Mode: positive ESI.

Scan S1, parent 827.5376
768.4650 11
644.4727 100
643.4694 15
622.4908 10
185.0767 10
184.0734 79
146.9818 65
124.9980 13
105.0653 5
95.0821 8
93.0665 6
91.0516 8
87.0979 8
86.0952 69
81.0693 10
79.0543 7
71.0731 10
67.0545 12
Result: Likely the lipid PC 38:7 (C46H78NO8P, [M+Na]+). The selected precursor is its M+1 isotope peak. (p = 0.73). Eluted at 17.4 min.

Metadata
Organism: Caenorhabditis elegans
Mass spectrometer: Q Exactive HF
Preparation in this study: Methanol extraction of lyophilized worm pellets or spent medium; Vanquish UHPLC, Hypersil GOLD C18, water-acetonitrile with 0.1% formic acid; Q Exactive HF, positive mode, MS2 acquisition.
Run details: material: worm body (endo-metabolome); genotype: cest-33 mutant; method: positive ion mode
Dataset: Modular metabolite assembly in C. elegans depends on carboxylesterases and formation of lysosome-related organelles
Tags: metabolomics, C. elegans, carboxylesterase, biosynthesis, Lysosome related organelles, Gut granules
